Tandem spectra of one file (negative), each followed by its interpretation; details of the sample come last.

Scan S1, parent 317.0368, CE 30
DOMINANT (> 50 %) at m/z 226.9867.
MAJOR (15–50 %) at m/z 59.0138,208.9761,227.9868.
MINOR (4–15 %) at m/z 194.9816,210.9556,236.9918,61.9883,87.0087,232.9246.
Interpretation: Reads as inorganic or metal-containing ion. (p = 0.80). RT 13.3 min.

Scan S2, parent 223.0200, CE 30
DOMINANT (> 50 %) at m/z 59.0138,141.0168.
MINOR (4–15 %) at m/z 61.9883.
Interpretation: Reads as salt cluster ion (C6H9O6Na2-). (p = 0.97). RT 13.3 min.

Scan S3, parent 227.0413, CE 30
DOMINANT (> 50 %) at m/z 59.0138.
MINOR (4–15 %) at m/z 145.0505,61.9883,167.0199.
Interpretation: Formula candidates: C6H11O9- (80% of fragment height). If right, neutral C6H12O9, [M-H]-. Under C6H11O9-: assigned ions: 167.0199 C4H7O7-, 59.0138 C2H3O2-. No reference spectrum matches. RT 13.3 min.

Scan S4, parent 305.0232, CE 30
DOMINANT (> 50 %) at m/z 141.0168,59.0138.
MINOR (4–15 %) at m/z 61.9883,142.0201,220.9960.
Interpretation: Reads as salt cluster ion (C8H12O8Na3-). (p = 0.97). RT 13.3 min.

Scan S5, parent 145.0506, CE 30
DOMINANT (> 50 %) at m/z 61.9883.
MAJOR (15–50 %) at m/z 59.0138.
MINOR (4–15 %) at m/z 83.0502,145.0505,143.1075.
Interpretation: The ion is C6H9O4-. Some main peaks are unassigned, so the spectrum may be mixed. RT 13.3 min.

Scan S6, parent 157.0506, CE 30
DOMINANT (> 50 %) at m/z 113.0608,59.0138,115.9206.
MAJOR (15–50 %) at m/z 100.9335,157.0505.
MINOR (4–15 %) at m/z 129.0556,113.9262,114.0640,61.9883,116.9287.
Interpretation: Ion C7H9O4-, likely [M-H]- of C7H10O4; structure open. (p = 0.81) The spectrum may be mixed. RT 13.3 min.
Peak assignments: 157.0505 = precursor; 129.0556 = C6H9O3- (CO lost); 113.0608 = C6H9O2- (CO2 lost); 59.0138 = C2H3O2- (C5H6O2 lost)

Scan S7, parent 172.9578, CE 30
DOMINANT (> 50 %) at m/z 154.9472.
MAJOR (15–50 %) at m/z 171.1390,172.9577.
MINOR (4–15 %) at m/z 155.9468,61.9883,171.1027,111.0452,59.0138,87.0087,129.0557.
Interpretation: Precursor loses H2O to 154.9472. Formula: undetermined. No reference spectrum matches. RT 13.3 min.

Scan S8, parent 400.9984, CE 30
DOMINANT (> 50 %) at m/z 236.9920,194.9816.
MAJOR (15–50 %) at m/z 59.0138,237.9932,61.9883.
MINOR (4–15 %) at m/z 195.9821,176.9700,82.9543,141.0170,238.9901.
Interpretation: By mass alone: 59.0138 C2H3O2-. Formula: undetermined. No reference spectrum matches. RT 13.3 min.

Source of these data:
Source: Homo sapiens
MS platform: Thermo Q Exactive Orbitrap
Preparation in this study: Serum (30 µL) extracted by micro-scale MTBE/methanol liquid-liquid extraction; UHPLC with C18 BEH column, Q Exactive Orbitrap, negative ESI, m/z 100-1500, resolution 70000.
Material: blood serum
Clinical group: treatment-resistant depression
Sample: sample source: Blood serum; chromatography: Reversed phase; ACQUITY UPLC BEH C18 (50 x 2.1 mm, 1.7 µm); treatment: D
Dataset: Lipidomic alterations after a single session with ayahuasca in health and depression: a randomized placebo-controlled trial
